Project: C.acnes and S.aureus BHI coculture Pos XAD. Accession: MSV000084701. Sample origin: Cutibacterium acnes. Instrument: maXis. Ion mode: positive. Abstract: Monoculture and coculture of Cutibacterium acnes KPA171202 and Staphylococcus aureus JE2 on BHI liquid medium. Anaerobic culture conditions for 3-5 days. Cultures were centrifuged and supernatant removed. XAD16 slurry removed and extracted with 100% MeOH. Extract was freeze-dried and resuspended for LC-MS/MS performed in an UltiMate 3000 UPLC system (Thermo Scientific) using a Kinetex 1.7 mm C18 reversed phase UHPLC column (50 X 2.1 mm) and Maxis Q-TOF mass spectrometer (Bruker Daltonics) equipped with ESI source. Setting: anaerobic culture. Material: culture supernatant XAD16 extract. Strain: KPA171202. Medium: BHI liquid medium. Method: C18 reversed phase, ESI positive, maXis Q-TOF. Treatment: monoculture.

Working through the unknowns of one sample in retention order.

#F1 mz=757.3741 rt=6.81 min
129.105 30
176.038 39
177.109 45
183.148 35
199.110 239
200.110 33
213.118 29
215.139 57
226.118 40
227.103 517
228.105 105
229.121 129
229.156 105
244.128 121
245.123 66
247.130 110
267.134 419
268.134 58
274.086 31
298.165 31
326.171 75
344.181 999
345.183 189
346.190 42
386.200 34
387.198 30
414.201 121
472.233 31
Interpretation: Best ion formula, uncertain: C37H53N6O11+. (p = 0.78).
Peak formulas, by exact mass: 414.201 = C22H28N3O5+; 344.181 = C15H26N3O6+; 268.134 = C17H18NO2+; 247.130 = C11H15N6O+; 245.123 = C9H17N4O4+; 244.128 = C10H18N3O4+; 229.156 = C14H19N3+•; 229.121 = C15H17O2+; 226.118 = C10H16N3O3+; 215.139 = C10H19N2O3+; 199.110 = C12H13N3+•

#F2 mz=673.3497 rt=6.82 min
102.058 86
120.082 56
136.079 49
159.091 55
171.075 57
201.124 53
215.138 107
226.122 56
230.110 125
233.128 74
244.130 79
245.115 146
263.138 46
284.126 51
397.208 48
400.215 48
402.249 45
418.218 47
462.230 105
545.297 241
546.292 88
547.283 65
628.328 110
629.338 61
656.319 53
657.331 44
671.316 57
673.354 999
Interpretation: C31H50N6NaO9+; most likely C31H50N6O9 as [M+Na]+. No structure assigned. This scan alone may not settle the call. (p = 0.72).
Peak formulas, by exact mass: 673.354 = precursor; 657.331 = C31H48N5NaO9+•; 629.338 = C30H48N5NaO8+•; 628.328 = C30H47N5NaO8+; 545.297 = C28H41N4O7+; 462.230 = C20H33N5NaO6+; 400.215 = C15H31N5NaO6+; 230.110 = C7H17N3NaO4+; 226.122 = C15H16NO+; 215.138 = C10H19N2O3+; 171.075 = C7H11N2O3+; 159.091 = C10H11N2+

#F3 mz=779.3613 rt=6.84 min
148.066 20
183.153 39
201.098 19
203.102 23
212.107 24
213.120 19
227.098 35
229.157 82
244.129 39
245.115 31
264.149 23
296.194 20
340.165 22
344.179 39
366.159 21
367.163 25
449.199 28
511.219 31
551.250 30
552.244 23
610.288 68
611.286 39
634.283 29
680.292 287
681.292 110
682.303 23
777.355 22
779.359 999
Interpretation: Best ion formula, uncertain: C37H52N6NaO11+. Another ion of the same compound would help confirm this. (p = 0.62).
Peak formulas, by exact mass: 681.292 = C32H44N5NaO10+•; 680.292 = C34H42N5O10+; 264.149 = C17H18N3+; 229.157 = C16H21O+; 212.107 = C14H14NO+; 201.098 = C7H13N4O3+

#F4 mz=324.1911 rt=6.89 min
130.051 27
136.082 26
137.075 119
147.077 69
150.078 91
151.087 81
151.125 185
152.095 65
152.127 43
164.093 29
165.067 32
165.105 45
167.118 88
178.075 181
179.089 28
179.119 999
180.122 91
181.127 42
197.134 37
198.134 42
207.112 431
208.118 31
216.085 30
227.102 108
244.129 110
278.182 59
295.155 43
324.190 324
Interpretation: Composition C16H26N3O4+; not identified further. This scan alone may not settle the call.

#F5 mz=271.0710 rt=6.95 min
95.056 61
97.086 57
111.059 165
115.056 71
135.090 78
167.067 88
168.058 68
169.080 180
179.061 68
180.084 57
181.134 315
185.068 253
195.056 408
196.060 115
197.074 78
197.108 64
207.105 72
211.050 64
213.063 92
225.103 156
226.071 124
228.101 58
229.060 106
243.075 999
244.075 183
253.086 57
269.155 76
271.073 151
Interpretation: Composition C14H11N2O4+; not identified further. This scan alone may not settle the call.

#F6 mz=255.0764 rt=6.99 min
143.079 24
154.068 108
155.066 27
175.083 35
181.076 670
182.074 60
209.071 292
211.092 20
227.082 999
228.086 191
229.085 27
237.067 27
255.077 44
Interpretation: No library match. Formula candidates: C12H16O4P+, score 0.59; C9H16N2NaO3S+, score 0.11. The first would be C12H15O4P as [M+H]+. Losses from the precursor: CO to 227.082, CH2O2 to 209.071, C2H2O3 to 181.076.

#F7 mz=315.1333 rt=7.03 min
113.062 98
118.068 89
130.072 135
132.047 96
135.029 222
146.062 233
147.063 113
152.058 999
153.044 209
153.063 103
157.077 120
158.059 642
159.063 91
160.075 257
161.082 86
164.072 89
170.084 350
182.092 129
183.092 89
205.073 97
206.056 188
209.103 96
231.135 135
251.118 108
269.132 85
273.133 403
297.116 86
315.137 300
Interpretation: Best ion formula, uncertain: C17H19N2O4+. (p = 0.63).
Peak formulas, by exact mass: 251.118 = C16H15N2O+; 206.056 = C11H10O4+•; 183.092 = C12H11N2+; 170.084 = C11H10N2+•; 160.075 = C10H10NO+; 158.059 = C10H8NO+; 152.058 = C7H8N2O2+•

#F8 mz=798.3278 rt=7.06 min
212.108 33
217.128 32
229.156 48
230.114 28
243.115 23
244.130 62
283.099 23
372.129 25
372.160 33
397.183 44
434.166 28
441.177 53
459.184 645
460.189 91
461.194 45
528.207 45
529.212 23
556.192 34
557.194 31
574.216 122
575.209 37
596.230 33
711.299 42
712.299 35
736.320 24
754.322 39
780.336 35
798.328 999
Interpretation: C35H49N7NaO13+; most likely C35H49N7O13 as [M+Na]+. No structure assigned. Another ion of the same compound would help confirm this. (p = 0.83).
Peak formulas, by exact mass: 798.328 = precursor; 711.299 = C34H43N6O11+; 229.156 = C14H22NaO+; 217.128 = C8H17N4O3+

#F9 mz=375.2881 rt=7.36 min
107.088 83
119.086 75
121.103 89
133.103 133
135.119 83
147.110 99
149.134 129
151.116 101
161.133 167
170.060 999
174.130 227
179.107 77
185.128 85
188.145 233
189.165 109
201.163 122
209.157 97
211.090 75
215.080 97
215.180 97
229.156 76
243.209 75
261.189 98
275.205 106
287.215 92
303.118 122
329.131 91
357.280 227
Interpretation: Composition C24H39O3+; not identified further. Much of the strong signal is not assigned to this ion.

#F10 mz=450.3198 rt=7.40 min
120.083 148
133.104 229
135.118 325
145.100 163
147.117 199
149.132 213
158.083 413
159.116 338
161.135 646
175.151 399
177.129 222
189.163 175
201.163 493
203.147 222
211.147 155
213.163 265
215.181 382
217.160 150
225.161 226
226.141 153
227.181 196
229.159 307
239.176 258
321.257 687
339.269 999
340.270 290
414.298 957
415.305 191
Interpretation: [M+H]+ of C26H43NO5; probably Glycoursodeoxycholic acid, CC(CCC(=O)NCC(=O)O)C1CCC2C3C(O)CC4CC(O)CCC4(C)C3CCC12C or a near isomer. Class: Steroids and steroid derivatives. This scan alone may not settle the call. (p = 0.76).
Peak formulas, by exact mass: 415.305 = C26H41NO3+•; 414.298 = C26H40NO3+; 339.269 = C24H35O+; 321.257 = C24H33+; 229.159 = C16H21O+; 213.163 = C16H21+; 211.147 = C16H19+; 201.163 = C15H21+; 189.163 = C14H21+; 159.116 = C12H15+; 149.132 = C11H17+; 147.117 = C11H15+; 145.100 = C11H13+

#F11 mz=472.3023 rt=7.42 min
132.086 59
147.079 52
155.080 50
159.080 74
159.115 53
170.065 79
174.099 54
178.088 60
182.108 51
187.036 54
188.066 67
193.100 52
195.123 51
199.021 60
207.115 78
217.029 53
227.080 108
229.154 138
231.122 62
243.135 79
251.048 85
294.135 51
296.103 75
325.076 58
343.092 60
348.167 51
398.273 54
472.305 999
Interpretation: Composition C26H43NNaO5+; not identified further. Another ion of the same compound would help confirm this.

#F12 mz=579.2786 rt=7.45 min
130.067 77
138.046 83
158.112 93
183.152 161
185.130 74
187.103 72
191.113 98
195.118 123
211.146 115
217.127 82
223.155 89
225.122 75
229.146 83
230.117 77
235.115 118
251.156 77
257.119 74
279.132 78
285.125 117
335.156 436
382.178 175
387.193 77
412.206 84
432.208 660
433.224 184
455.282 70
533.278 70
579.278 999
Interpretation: C29H40N4NaO7+; most likely C29H40N4O7 as [M+Na]+. No structure assigned. Another ion of the same compound would help confirm this. (p = 0.84).
Peak formulas, by exact mass: 579.278 = precursor; 432.208 = C20H31N3NaO6+; 285.125 = C19H18NaO+; 257.119 = C19H15N+•; 235.115 = C9H16N4NaO2+; 230.117 = C14H16NO2+; 229.146 = C15H19NO+•; 225.122 = C11H17N2O3+; 223.155 = C11H19N4O+; 191.113 = C6H15N4O3+; 138.046 = C11H6+•

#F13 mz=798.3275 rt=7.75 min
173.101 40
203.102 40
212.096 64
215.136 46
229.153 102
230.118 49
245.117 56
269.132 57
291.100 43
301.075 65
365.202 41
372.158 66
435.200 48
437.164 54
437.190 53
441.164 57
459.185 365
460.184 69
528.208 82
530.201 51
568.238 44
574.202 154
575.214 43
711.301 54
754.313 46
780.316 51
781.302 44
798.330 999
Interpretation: C35H49N7NaO13+; most likely C35H49N7O13 as [M+Na]+. No structure assigned. Class: Polypeptides. Another ion of the same compound would help confirm this. (p = 0.82).
Peak formulas, by exact mass: 798.330 = precursor; 781.302 = C35H46N6NaO13+; 780.316 = C35H47N7NaO12+; 754.313 = C34H47N6NaO12+•; 245.117 = C15H17O3+; 230.118 = C14H16NO2+; 215.136 = C8H20N2NaO3+

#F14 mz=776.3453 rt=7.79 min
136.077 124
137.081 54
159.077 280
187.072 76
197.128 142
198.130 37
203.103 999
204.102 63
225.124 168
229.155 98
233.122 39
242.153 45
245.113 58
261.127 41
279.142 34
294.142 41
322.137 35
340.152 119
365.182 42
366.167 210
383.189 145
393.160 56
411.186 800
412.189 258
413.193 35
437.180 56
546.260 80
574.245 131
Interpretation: C35H50N7O13+; most likely C35H49N7O13 as [M+H]+. No structure assigned. Class: Polypeptides. (p = 0.87).
Peak formulas, by exact mass: 261.127 = C19H17O+; 242.153 = C16H20NO+; 229.155 = C11H21N2O3+; 225.124 = C14H15N3+•; 204.102 = C12H14NO2+; 203.103 = C9H11N6+; 197.128 = C10H17N2O2+; 187.072 = C8H7N6+

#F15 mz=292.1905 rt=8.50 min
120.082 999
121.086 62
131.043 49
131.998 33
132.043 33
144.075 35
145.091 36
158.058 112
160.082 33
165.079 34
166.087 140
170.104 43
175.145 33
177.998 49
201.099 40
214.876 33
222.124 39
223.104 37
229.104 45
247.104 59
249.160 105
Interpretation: Composition C17H26NO3+; not identified further. This scan alone may not settle the call. Much of the strong signal is not assigned to this ion.
